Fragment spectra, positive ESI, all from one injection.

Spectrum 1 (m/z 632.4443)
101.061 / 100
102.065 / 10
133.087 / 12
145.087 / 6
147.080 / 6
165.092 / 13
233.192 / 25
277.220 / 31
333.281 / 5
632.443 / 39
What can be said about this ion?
Likely formula C33H58O10 ([M+NH4]+, ion C33H62NO10+). A better scan would help confirm this. Estimated probability 0.87. Observed at 7.4 min.

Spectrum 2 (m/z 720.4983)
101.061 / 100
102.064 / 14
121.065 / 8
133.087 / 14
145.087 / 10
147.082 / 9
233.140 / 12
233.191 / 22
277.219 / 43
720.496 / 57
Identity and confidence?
By mass alone: 101.061 C5H9O2+. No confident formula. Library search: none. Observed at 7.4 min.

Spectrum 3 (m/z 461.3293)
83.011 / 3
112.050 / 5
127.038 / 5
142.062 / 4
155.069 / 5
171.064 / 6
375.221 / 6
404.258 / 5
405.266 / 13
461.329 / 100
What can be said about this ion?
Losses from the precursor: C4H8 to 405.266. Formula candidates: C25H49O5S+ 0.18. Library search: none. Observed at 7.6 min.

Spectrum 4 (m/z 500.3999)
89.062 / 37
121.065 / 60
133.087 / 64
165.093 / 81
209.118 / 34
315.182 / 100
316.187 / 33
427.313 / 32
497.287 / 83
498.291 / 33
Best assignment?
Ion formula probably C28H54NO6+. A better scan would help confirm this. Observed at 7.8 min.

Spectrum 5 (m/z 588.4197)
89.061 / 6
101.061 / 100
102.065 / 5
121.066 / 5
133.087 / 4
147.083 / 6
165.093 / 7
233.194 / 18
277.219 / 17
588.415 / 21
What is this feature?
By mass alone: 101.061 C5H9O2+, 89.061 C4H9O2+. No confident formula. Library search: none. Observed at 7.5 min.

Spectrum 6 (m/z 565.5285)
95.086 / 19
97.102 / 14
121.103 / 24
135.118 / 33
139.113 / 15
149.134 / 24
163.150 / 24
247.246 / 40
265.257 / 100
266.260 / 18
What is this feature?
By mass alone: 97.102 C7H13+, 95.086 C7H11+. No confident formula. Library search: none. Observed at 8.4 min.

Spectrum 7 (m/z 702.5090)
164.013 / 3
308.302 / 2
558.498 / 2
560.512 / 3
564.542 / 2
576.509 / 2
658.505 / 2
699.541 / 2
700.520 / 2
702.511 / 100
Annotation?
Composition C38H73NO8P+; not identified further. A better scan would help confirm this. Observed at 9.2 min.

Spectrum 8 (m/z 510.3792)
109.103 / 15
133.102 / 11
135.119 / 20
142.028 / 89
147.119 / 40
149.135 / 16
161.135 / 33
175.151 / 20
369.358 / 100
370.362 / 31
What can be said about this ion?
Losses from the precursor: C2H8NO4P to 369.358. No confident formula. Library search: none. Observed at 7.9 min.

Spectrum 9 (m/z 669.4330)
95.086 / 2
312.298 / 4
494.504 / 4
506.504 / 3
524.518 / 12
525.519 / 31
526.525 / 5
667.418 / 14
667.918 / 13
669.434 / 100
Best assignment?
Ion formula probably C38H62NaO8+. Observed at 8.9 min.

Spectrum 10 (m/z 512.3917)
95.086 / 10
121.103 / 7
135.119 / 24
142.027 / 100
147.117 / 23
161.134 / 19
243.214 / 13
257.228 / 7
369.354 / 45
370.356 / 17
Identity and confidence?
Likely formula C29H54NO4P ([M+H]+, ion C29H55NO4P+). Estimated probability 0.77. Observed at 8.1 min.
Chance of each structure for C29H54NO4P [M+H]+: CC(C)CCCC(C)C1CCC2C3CCC4CC(OP(=O)(O)OCCN)CCC4(C)C3CCC12C (in silico) 0.16 | something else 0.84

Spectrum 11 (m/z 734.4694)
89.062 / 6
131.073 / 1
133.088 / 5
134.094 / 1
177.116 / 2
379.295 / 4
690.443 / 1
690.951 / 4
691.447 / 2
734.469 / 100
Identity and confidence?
Ion formula probably C37H68NO13+. Estimated probability 0.56. Observed at 8.0 min.

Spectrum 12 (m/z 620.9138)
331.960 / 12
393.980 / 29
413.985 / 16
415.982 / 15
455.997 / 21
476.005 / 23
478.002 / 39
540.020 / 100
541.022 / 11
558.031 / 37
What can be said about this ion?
Reads as inorganic or metal-containing ion. A better scan would help confirm this. Estimated probability 0.77. Observed at 8.9 min.

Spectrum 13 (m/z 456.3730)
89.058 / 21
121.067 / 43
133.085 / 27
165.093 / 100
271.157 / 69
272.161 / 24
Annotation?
Composition C26H50NO5+; not identified further. A better scan would help confirm this. Some main peaks are unassigned, so the spectrum may be mixed. Observed at 7.8 min.

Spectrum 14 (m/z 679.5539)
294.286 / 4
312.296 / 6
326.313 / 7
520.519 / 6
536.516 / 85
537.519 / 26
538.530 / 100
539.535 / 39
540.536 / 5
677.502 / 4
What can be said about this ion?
Reads as inorganic or metal-containing ion. Estimated probability 0.80. Observed at 9.4 min.

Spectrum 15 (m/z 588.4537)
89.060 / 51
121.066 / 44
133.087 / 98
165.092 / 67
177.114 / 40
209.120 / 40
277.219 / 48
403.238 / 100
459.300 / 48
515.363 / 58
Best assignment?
Composition C32H62NO8+; not identified further. Observed at 7.8 min.

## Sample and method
Species: Homo sapiens
Mass spectrometer: maXis
Preparation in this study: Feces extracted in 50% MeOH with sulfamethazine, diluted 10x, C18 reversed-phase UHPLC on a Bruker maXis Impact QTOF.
Method: C18 RP-UHPLC, Bruker maXis Impact
Material: feces
Extract: 50% methanol
Treatment: with buffer
Clinical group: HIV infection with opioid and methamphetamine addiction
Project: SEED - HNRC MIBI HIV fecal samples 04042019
